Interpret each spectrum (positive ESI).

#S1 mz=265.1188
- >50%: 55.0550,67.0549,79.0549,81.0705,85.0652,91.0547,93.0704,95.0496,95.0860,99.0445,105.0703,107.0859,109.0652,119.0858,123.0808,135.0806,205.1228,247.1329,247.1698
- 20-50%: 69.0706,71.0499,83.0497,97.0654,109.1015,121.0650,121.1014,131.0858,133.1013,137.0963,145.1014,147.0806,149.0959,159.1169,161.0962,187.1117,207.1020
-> Tentative composition C13H17N2O4+. A better scan would help confirm this. RT 5.4 min.
Peaks:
  55.0550 C4H7+
  67.0549 C5H7+ (C8H10N2O4 lost)
  69.0706 C5H9+ (C8H8N2O4 lost)
  71.0499 C4H7O+ (C9H10N2O3 lost)
  79.0549 C6H7+ (C7H10N2O4 lost)
  81.0705 C6H9+ (C7H8N2O4 lost)
  83.0497 C5H7O+ (C8H10N2O3 lost)
  85.0652 C5H9O+ (C8H8N2O3 lost)
  91.0547 C7H7+ (C6H10N2O4 lost)
  93.0704 C7H9+ (C6H8N2O4 lost)
  95.0496 C6H7O+ (C7H10N2O3 lost)
  95.0860 C7H11+ (C6H6N2O4 lost)
  97.0654 C6H9O+ (C7H8N2O3 lost)
  99.0445 C5H7O2+ (C8H10N2O2 lost)
  105.0703 C8H9+ (C5H8N2O4 lost)
  107.0859 C8H11+ (C5H6N2O4 lost)
  109.0652 C7H9O+ (C6H8N2O3 lost)
  109.1015 C8H13+ (C5H4N2O4 lost)
  119.0858 C9H11+ (C4H6N2O4 lost)
  121.0650 C8H9O+ (C5H8N2O3 lost)
  121.1014 C9H13+ (C4H4N2O4 lost)
  123.0808 C8H11O+ (C5H6N2O3 lost)
  131.0858 C10H11+ (C3H6N2O4 lost)
  133.1013 C10H13+ (C3H4N2O4 lost)
  135.0806 C9H11O+ (C4H6N2O3 lost)
  137.0963 C9H13O+ (C4H4N2O3 lost)
  145.1014 C11H13+ (C2H4N2O4 lost)
  147.0806 C10H11O+ (C3H6N2O3 lost)
  149.0959 C10H13O+ (C3H4N2O3 lost)
  159.1169 C12H15+ (CH2N2O4 lost)
  161.0962 C11H13O+ (C2H4N2O3 lost)
  207.1020 C12H15O3+ (CH2N2O lost)
Structure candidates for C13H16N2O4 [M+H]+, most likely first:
  Phenylacetylglutamine, NC(=O)CCC(NC(=O)Cc1ccccc1)C(=O)O, p=17%
  something else, p=83%

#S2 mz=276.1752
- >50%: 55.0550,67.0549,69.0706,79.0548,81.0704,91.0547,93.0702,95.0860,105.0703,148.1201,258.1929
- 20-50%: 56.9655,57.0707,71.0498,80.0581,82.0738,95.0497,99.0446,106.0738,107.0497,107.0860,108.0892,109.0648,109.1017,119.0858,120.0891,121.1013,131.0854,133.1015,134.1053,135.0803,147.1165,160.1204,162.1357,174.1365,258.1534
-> Tentative composition C20H22N+. A better scan would help confirm this. RT 5.4 min.
Peaks:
  55.0550 C4H7+
  57.0707 C4H9+
  67.0549 C5H7+
  69.0706 C5H9+
  79.0548 C6H7+ (C14H15N lost)
  81.0704 C6H9+ (C14H13N lost)
  91.0547 C7H7+ (C13H15N lost)
  93.0702 C7H9+ (C13H13N lost)
  95.0860 C7H11+ (C13H11N lost)
  105.0703 C8H9+ (C12H13N lost)
  107.0860 C8H11+ (C12H11N lost)
  109.1017 C8H13+ (C12H9N lost)
  119.0858 C9H11+ (C11H11N lost)
  121.1013 C9H13+ (C11H9N lost)
  131.0854 C10H11+ (C10H11N lost)
  133.1015 C10H13+ (C10H9N lost)
  147.1165 C11H15+ (C9H7N lost)

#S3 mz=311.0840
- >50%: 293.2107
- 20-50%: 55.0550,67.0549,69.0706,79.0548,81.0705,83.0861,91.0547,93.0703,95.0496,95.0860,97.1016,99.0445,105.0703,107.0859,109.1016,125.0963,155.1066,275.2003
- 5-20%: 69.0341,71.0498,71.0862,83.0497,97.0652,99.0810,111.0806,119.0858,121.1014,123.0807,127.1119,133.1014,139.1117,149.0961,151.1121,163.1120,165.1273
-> Small ions: 119.0858 C9H11+, 109.1016 C8H13+, 107.0859 C8H11+, 105.0703 C8H9+, 97.1016 C7H13+, 95.0860 C7H11+, 93.0703 C7H9+, 91.0547 C7H7+, 83.0861 C6H11+, 81.0705 C6H9+, 79.0548 C6H7+, 71.0862 C5H11+, 71.0498 C4H7O+, 69.0706 C5H9+, 69.0341 C4H5O+, 67.0549 C5H7+, 55.0550 C4H7+. No confident formula. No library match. RT 5.4 min.

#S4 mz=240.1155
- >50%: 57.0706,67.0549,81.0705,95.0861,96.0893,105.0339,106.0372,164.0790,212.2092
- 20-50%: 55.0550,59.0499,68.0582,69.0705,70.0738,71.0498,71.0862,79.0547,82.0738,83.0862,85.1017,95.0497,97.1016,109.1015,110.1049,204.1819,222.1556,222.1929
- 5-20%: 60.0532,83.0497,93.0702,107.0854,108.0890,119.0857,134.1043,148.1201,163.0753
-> Tentative composition C13H19ClNO+. Likely class: Benzene and substituted derivatives. A better scan would help confirm this. RT 5.4 min.
Peaks:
  55.0550 C4H7+ (C9H12ClNO lost)
  57.0706 C4H9+ (C9H10ClNO lost)
  59.0499 C3H7O+ (C10H12ClN lost)
  67.0549 C5H7+ (C8H12ClNO lost)
  69.0705 C5H9+ (C8H10ClNO lost)
  71.0498 C4H7O+ (C9H12ClN lost)
  71.0862 C5H11+ (C8H8ClNO lost)
  79.0547 C6H7+ (C7H12ClNO lost)
  81.0705 C6H9+ (C7H10ClNO lost)
  83.0497 C5H7O+ (C8H12ClN lost)
  83.0862 C6H11+ (C7H8ClNO lost)
  85.1017 C6H13+ (C7H6ClNO lost)
  93.0702 C7H9+ (C6H10ClNO lost)
  95.0497 C6H7O+ (C7H12ClN lost)
  95.0861 C7H11+ (C6H8ClNO lost)
  97.1016 C7H13+ (C6H6ClNO lost)
  105.0339 C7H5O+ (C6H14ClN lost)
  107.0854 C8H11+ (C5H8ClNO lost)
  109.1015 C8H13+ (C5H6ClNO lost)
  119.0857 C9H11+ (C4H8ClNO lost)

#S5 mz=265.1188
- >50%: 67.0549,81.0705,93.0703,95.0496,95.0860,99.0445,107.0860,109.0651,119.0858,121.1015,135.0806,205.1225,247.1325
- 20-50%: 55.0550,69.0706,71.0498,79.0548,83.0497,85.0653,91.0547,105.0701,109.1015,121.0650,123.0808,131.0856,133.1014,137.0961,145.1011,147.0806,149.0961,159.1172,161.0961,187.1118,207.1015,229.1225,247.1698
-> Tentative composition C13H17N2O4+. A better scan would help confirm this. RT 5.4 min.
Peaks:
  55.0550 C4H7+
  67.0549 C5H7+ (C8H10N2O4 lost)
  69.0706 C5H9+ (C8H8N2O4 lost)
  71.0498 C4H7O+ (C9H10N2O3 lost)
  79.0548 C6H7+ (C7H10N2O4 lost)
  81.0705 C6H9+ (C7H8N2O4 lost)
  83.0497 C5H7O+ (C8H10N2O3 lost)
  85.0653 C5H9O+ (C8H8N2O3 lost)
  91.0547 C7H7+ (C6H10N2O4 lost)
  93.0703 C7H9+ (C6H8N2O4 lost)
  95.0496 C6H7O+ (C7H10N2O3 lost)
  95.0860 C7H11+ (C6H6N2O4 lost)
  99.0445 C5H7O2+ (C8H10N2O2 lost)
  105.0701 C8H9+ (C5H8N2O4 lost)
  107.0860 C8H11+ (C5H6N2O4 lost)
  109.0651 C7H9O+ (C6H8N2O3 lost)
  109.1015 C8H13+ (C5H4N2O4 lost)
  119.0858 C9H11+ (C4H6N2O4 lost)
  121.0650 C8H9O+ (C5H8N2O3 lost)
  121.1015 C9H13+ (C4H4N2O4 lost)
  123.0808 C8H11O+ (C5H6N2O3 lost)
  131.0856 C10H11+ (C3H6N2O4 lost)
  133.1014 C10H13+ (C3H4N2O4 lost)
  135.0806 C9H11O+ (C4H6N2O3 lost)
  137.0961 C9H13O+ (C4H4N2O3 lost)
  145.1011 C11H13+ (C2H4N2O4 lost)
  147.0806 C10H11O+ (C3H6N2O3 lost)
  149.0961 C10H13O+ (C3H4N2O3 lost)
  159.1172 C12H15+ (CH2N2O4 lost)
  161.0961 C11H13O+ (C2H4N2O3 lost)
  207.1015 C12H15O3+ (CH2N2O lost)
Structure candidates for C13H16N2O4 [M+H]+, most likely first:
  Phenylacetylglutamine, NC(=O)CCC(NC(=O)Cc1ccccc1)C(=O)O, p=17%
  something else, p=83%

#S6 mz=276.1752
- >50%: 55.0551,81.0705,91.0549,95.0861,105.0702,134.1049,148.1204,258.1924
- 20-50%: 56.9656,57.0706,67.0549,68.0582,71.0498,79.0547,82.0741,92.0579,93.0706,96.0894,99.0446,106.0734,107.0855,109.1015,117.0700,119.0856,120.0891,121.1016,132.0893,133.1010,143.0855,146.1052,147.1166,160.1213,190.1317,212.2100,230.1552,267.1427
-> Tentative composition C20H22N+. A better scan would help confirm this. RT 5.4 min.
Peaks:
  55.0551 C4H7+
  57.0706 C4H9+
  67.0549 C5H7+
  79.0547 C6H7+ (C14H15N lost)
  81.0705 C6H9+ (C14H13N lost)
  91.0549 C7H7+ (C13H15N lost)
  93.0706 C7H9+ (C13H13N lost)
  95.0861 C7H11+ (C13H11N lost)
  105.0702 C8H9+ (C12H13N lost)
  107.0855 C8H11+ (C12H11N lost)
  109.1015 C8H13+ (C12H9N lost)
  117.0700 C9H9+ (C11H13N lost)
  119.0856 C9H11+ (C11H11N lost)
  121.1016 C9H13+ (C11H9N lost)
  133.1010 C10H13+ (C10H9N lost)
  143.0855 C11H11+ (C9H11N lost)
  147.1166 C11H15+ (C9H7N lost)

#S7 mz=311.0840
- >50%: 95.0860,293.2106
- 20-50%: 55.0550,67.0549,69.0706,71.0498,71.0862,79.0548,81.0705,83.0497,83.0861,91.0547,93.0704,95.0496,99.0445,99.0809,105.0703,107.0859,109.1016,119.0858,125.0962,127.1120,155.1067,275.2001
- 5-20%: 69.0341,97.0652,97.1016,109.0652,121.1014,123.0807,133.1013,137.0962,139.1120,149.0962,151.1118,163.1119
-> Small ions: 119.0858 C9H11+, 109.1016 C8H13+, 107.0859 C8H11+, 105.0703 C8H9+, 97.1016 C7H13+, 95.0860 C7H11+, 93.0704 C7H9+, 91.0547 C7H7+, 83.0861 C6H11+, 83.0497 C5H7O+, 81.0705 C6H9+, 79.0548 C6H7+, 71.0862 C5H11+, 71.0498 C4H7O+, 69.0706 C5H9+, 69.0341 C4H5O+, 67.0549 C5H7+, 55.0550 C4H7+. No confident formula. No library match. RT 5.4 min.

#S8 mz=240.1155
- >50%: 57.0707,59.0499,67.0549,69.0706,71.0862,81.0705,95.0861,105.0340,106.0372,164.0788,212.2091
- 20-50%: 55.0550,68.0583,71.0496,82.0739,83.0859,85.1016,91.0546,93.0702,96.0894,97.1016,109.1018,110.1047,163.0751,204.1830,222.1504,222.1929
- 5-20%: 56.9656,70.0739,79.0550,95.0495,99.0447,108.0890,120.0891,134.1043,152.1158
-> Tentative composition C13H19ClNO+. Likely class: Benzene and substituted derivatives. A better scan would help confirm this. RT 5.4 min.
Peaks:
  55.0550 C4H7+ (C9H12ClNO lost)
  57.0707 C4H9+ (C9H10ClNO lost)
  59.0499 C3H7O+ (C10H12ClN lost)
  67.0549 C5H7+ (C8H12ClNO lost)
  69.0706 C5H9+ (C8H10ClNO lost)
  71.0496 C4H7O+ (C9H12ClN lost)
  71.0862 C5H11+ (C8H8ClNO lost)
  79.0550 C6H7+ (C7H12ClNO lost)
  81.0705 C6H9+ (C7H10ClNO lost)
  83.0859 C6H11+ (C7H8ClNO lost)
  85.1016 C6H13+ (C7H6ClNO lost)
  91.0546 C7H7+ (C6H12ClNO lost)
  93.0702 C7H9+ (C6H10ClNO lost)
  95.0495 C6H7O+ (C7H12ClN lost)
  95.0861 C7H11+ (C6H8ClNO lost)
  97.1016 C7H13+ (C6H6ClNO lost)
  105.0340 C7H5O+ (C6H14ClN lost)
  109.1018 C8H13+ (C5H6ClNO lost)

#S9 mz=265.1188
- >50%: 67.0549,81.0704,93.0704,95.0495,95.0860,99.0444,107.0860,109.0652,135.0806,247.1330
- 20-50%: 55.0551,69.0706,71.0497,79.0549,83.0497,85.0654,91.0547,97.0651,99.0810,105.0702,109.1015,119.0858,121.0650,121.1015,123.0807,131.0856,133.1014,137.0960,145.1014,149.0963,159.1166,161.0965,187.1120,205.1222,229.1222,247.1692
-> Tentative composition C13H17N2O4+. A better scan would help confirm this. RT 5.4 min.
Peaks:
  55.0551 C4H7+
  67.0549 C5H7+ (C8H10N2O4 lost)
  69.0706 C5H9+ (C8H8N2O4 lost)
  71.0497 C4H7O+ (C9H10N2O3 lost)
  79.0549 C6H7+ (C7H10N2O4 lost)
  81.0704 C6H9+ (C7H8N2O4 lost)
  83.0497 C5H7O+ (C8H10N2O3 lost)
  85.0654 C5H9O+ (C8H8N2O3 lost)
  91.0547 C7H7+ (C6H10N2O4 lost)
  93.0704 C7H9+ (C6H8N2O4 lost)
  95.0495 C6H7O+ (C7H10N2O3 lost)
  95.0860 C7H11+ (C6H6N2O4 lost)
  97.0651 C6H9O+ (C7H8N2O3 lost)
  99.0444 C5H7O2+ (C8H10N2O2 lost)
  99.0810 C6H11O+ (C7H6N2O3 lost)
  105.0702 C8H9+ (C5H8N2O4 lost)
  107.0860 C8H11+ (C5H6N2O4 lost)
  109.0652 C7H9O+ (C6H8N2O3 lost)
  109.1015 C8H13+ (C5H4N2O4 lost)
  119.0858 C9H11+ (C4H6N2O4 lost)
  121.0650 C8H9O+ (C5H8N2O3 lost)
  121.1015 C9H13+ (C4H4N2O4 lost)
  123.0807 C8H11O+ (C5H6N2O3 lost)
  131.0856 C10H11+ (C3H6N2O4 lost)
  133.1014 C10H13+ (C3H4N2O4 lost)
  135.0806 C9H11O+ (C4H6N2O3 lost)
  137.0960 C9H13O+ (C4H4N2O3 lost)
  145.1014 C11H13+ (C2H4N2O4 lost)
  149.0963 C10H13O+ (C3H4N2O3 lost)
  159.1166 C12H15+ (CH2N2O4 lost)
  161.0965 C11H13O+ (C2H4N2O3 lost)
Structure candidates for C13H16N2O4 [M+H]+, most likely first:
  Phenylacetylglutamine, NC(=O)CCC(NC(=O)Cc1ccccc1)C(=O)O, p=17%
  something else, p=83%

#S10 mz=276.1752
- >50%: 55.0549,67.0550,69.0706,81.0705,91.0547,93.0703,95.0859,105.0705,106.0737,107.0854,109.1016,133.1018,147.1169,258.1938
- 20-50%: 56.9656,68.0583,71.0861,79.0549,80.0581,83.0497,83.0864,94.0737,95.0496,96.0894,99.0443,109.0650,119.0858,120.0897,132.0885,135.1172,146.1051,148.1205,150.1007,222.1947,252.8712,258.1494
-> Tentative composition C20H22N+. A better scan would help confirm this. RT 5.4 min.
Peaks:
  55.0549 C4H7+
  67.0550 C5H7+
  69.0706 C5H9+
  71.0861 C5H11+
  79.0549 C6H7+ (C14H15N lost)
  81.0705 C6H9+ (C14H13N lost)
  83.0864 C6H11+ (C14H11N lost)
  91.0547 C7H7+ (C13H15N lost)
  93.0703 C7H9+ (C13H13N lost)
  95.0859 C7H11+ (C13H11N lost)
  105.0705 C8H9+ (C12H13N lost)
  107.0854 C8H11+ (C12H11N lost)
  109.1016 C8H13+ (C12H9N lost)
  119.0858 C9H11+ (C11H11N lost)
  133.1018 C10H13+ (C10H9N lost)
  135.1172 C10H15+ (C10H7N lost)
  147.1169 C11H15+ (C9H7N lost)

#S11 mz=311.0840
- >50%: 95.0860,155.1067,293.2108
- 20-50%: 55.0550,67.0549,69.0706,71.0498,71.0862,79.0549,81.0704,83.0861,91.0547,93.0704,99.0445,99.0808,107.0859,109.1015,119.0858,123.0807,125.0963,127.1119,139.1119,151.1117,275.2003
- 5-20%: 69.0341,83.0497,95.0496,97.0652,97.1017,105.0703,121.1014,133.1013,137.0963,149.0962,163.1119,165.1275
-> Small ions: 119.0858 C9H11+, 109.1015 C8H13+, 107.0859 C8H11+, 105.0703 C8H9+, 97.1017 C7H13+, 95.0860 C7H11+, 93.0704 C7H9+, 91.0547 C7H7+, 83.0861 C6H11+, 83.0497 C5H7O+, 81.0704 C6H9+, 79.0549 C6H7+, 71.0862 C5H11+, 71.0498 C4H7O+, 69.0706 C5H9+, 69.0341 C4H5O+, 67.0549 C5H7+, 55.0550 C4H7+. No confident formula. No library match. RT 5.4 min.

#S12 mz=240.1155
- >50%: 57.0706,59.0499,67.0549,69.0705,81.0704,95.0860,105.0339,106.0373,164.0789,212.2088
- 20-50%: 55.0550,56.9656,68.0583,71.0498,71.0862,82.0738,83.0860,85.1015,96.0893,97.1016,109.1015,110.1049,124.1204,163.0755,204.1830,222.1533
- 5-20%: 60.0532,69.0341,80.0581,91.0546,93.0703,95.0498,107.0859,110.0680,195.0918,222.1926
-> Tentative composition C13H19ClNO+. Likely class: Benzene and substituted derivatives. A better scan would help confirm this. RT 5.4 min.
Peaks:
  55.0550 C4H7+ (C9H12ClNO lost)
  57.0706 C4H9+ (C9H10ClNO lost)
  59.0499 C3H7O+ (C10H12ClN lost)
  67.0549 C5H7+ (C8H12ClNO lost)
  69.0341 C4H5O+ (C9H14ClN lost)
  69.0705 C5H9+ (C8H10ClNO lost)
  71.0498 C4H7O+ (C9H12ClN lost)
  71.0862 C5H11+ (C8H8ClNO lost)
  81.0704 C6H9+ (C7H10ClNO lost)
  83.0860 C6H11+ (C7H8ClNO lost)
  85.1015 C6H13+ (C7H6ClNO lost)
  91.0546 C7H7+ (C6H12ClNO lost)
  93.0703 C7H9+ (C6H10ClNO lost)
  95.0498 C6H7O+ (C7H12ClN lost)
  95.0860 C7H11+ (C6H8ClNO lost)
  97.1016 C7H13+ (C6H6ClNO lost)
  105.0339 C7H5O+ (C6H14ClN lost)
  107.0859 C8H11+ (C5H8ClNO lost)
  109.1015 C8H13+ (C5H6ClNO lost)

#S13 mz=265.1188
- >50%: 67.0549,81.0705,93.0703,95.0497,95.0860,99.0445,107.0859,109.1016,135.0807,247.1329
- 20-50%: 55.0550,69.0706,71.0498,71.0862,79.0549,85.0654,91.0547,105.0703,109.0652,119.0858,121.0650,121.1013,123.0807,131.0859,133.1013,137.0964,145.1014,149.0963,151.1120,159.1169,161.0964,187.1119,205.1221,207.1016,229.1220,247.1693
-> Tentative composition C13H17N2O4+. A better scan would help confirm this. RT 5.4 min.
Peaks:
  55.0550 C4H7+
  67.0549 C5H7+ (C8H10N2O4 lost)
  69.0706 C5H9+ (C8H8N2O4 lost)
  71.0498 C4H7O+ (C9H10N2O3 lost)
  71.0862 C5H11+ (C8H6N2O4 lost)
  79.0549 C6H7+ (C7H10N2O4 lost)
  81.0705 C6H9+ (C7H8N2O4 lost)
  85.0654 C5H9O+ (C8H8N2O3 lost)
  91.0547 C7H7+ (C6H10N2O4 lost)
  93.0703 C7H9+ (C6H8N2O4 lost)
  95.0497 C6H7O+ (C7H10N2O3 lost)
  95.0860 C7H11+ (C6H6N2O4 lost)
  99.0445 C5H7O2+ (C8H10N2O2 lost)
  105.0703 C8H9+ (C5H8N2O4 lost)
  107.0859 C8H11+ (C5H6N2O4 lost)
  109.0652 C7H9O+ (C6H8N2O3 lost)
  109.1016 C8H13+ (C5H4N2O4 lost)
  119.0858 C9H11+ (C4H6N2O4 lost)
  121.0650 C8H9O+ (C5H8N2O3 lost)
  121.1013 C9H13+ (C4H4N2O4 lost)
  123.0807 C8H11O+ (C5H6N2O3 lost)
  131.0859 C10H11+ (C3H6N2O4 lost)
  133.1013 C10H13+ (C3H4N2O4 lost)
  135.0807 C9H11O+ (C4H6N2O3 lost)
  137.0964 C9H13O+ (C4H4N2O3 lost)
  145.1014 C11H13+ (C2H4N2O4 lost)
  149.0963 C10H13O+ (C3H4N2O3 lost)
  151.1120 C10H15O+ (C3H2N2O3 lost)
  159.1169 C12H15+ (CH2N2O4 lost)
  161.0964 C11H13O+ (C2H4N2O3 lost)
  207.1016 C12H15O3+ (CH2N2O lost)
Structure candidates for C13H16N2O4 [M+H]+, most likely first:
  Phenylacetylglutamine, NC(=O)CCC(NC(=O)Cc1ccccc1)C(=O)O, p=17%
  something else, p=83%

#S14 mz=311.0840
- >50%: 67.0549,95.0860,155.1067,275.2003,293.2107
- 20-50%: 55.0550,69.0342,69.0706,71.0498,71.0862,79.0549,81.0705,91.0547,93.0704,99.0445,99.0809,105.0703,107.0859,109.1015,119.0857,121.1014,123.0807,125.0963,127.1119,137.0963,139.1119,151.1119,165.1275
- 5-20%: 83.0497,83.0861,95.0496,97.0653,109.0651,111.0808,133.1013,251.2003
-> Small ions: 119.0857 C9H11+, 109.1015 C8H13+, 107.0859 C8H11+, 105.0703 C8H9+, 95.0860 C7H11+, 93.0704 C7H9+, 91.0547 C7H7+, 83.0861 C6H11+, 83.0497 C5H7O+, 81.0705 C6H9+, 79.0549 C6H7+, 71.0862 C5H11+, 71.0498 C4H7O+, 69.0706 C5H9+, 69.0342 C4H5O+, 67.0549 C5H7+, 55.0550 C4H7+. No confident formula. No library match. RT 5.4 min.

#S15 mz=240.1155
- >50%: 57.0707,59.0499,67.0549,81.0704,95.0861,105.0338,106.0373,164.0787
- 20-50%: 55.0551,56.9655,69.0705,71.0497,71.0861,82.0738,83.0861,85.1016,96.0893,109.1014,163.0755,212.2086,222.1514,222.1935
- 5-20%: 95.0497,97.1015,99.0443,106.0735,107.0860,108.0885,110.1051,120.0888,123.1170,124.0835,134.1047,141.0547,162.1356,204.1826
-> Tentative composition C13H19ClNO+. Likely class: Benzene and substituted derivatives. A better scan would help confirm this. RT 5.4 min.
Peaks:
  55.0551 C4H7+ (C9H12ClNO lost)
  57.0707 C4H9+ (C9H10ClNO lost)
  59.0499 C3H7O+ (C10H12ClN lost)
  67.0549 C5H7+ (C8H12ClNO lost)
  69.0705 C5H9+ (C8H10ClNO lost)
  71.0497 C4H7O+ (C9H12ClN lost)
  71.0861 C5H11+ (C8H8ClNO lost)
  81.0704 C6H9+ (C7H10ClNO lost)
  83.0861 C6H11+ (C7H8ClNO lost)
  85.1016 C6H13+ (C7H6ClNO lost)
  95.0497 C6H7O+ (C7H12ClN lost)
  95.0861 C7H11+ (C6H8ClNO lost)
  97.1015 C7H13+ (C6H6ClNO lost)
  105.0338 C7H5O+ (C6H14ClN lost)
  107.0860 C8H11+ (C5H8ClNO lost)
  109.1014 C8H13+ (C5H6ClNO lost)
  123.1170 C9H15+ (C4H4ClNO lost)

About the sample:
Source given for the study: chemicals
MS platform: Q Exactive Plus
Preparation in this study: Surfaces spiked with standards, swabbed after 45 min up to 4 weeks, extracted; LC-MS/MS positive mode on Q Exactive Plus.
Sample: dose: 50 uM; setting: Bench surface; material: carnitine; time: 45 min
Study: Swabbing Project Massive Documents data
